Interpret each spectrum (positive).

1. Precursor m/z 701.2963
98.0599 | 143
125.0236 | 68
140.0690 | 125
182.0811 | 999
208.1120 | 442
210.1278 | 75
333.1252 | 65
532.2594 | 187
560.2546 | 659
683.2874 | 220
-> Small ions: 125.0236 C6H5O3+, 98.0599 C5H8NO+. Tentative formulas, best first: C35H43F2N4O9+ (score 0.45, explains 100%); C36H44F3N4O5S+ (score 0.45, explains 100%). Retention 837 s.

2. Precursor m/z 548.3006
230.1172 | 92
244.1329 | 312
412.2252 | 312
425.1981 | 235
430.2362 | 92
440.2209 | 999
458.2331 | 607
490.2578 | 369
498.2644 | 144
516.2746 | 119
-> Precursor loses CH4O to 516.2746. Tentative formulas, best first: C28H47NNaO6S+ (score 0.08, explains 94%). Retention 790 s.

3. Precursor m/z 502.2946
133.0523 | 58
144.0815 | 75
156.0803 | 72 C11H10N+
157.0883 | 68
160.0755 | 59 C10H10NO+
199.0986 | 112 C13H13NO+•
213.1270 | 49 C15H17O+
214.1226 | 999 C14H16NO+
231.1380 | 147 C15H19O2+
416.2609 | 66
-> Ion C32H40NO4+, likely [M+H]+ of C32H39NO4; structure open. Confidence 0.76. Retention 844 s.

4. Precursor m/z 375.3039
69.0702 | 999 C5H9+
83.0839 | 330
192.0923 | 432 C15H12+•
193.1002 | 593 C15H13+
195.1135 | 372
197.1286 | 390
207.1154 | 398 C16H15+
222.1408 | 411 C17H18+•
234.1406 | 387 C18H18+•
235.1465 | 242 C18H19+
-> Tentative composition C28H39+. Confidence 0.59. Retention 832 s.

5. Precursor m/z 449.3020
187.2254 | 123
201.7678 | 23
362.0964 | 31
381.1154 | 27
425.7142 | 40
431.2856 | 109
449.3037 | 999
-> The ion is C28H42NaO3+. Another ion of the same compound would help confirm this. Retention 824 s.

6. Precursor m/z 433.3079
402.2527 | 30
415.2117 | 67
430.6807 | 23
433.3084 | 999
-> The ion is C28H42NaO2+. Another ion of the same compound would help confirm this. Retention 809 s.

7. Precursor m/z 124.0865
42.0327 | 999 C2H4N+ loss of C4H6N2
66.0327 | 133 C4H4N+ loss of C2H6N2
83.0589 | 522
96.0421 | 102
106.0674 | 78
124.0858 | 561 C6H10N3+ precursor
-> The ion is C6H10N3+. This scan alone may not settle the call. Confidence 0.98. Retention 829 s.

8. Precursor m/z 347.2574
69.0687 | 629 C5H9+
83.0846 | 554 C6H11+
93.0690 | 531 C7H9+
107.0843 | 820 C8H11+
109.1003 | 555 C8H13+
137.1309 | 410
147.1163 | 477 C11H15+
149.1319 | 999 C11H17+
163.1491 | 553
191.1067 | 560 C12H15O2+
-> The ion is C22H35O3+. This scan alone may not settle the call. Confidence 0.97. Retention 825 s.

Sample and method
Sample origin: Aspergillus section Flavi
Instrument: Agilent Quadrupole Time-of-Flight LC/MS
Preparation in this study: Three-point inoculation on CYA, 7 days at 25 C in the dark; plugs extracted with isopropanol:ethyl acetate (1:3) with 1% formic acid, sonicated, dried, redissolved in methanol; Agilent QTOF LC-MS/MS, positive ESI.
Sample metadata: time: 7 days; medium: Czapek yeast agar (CYA); extract: isopropanol:ethyl acetate (1:3) with 1% formic acid; material: agar culture plugs
Title: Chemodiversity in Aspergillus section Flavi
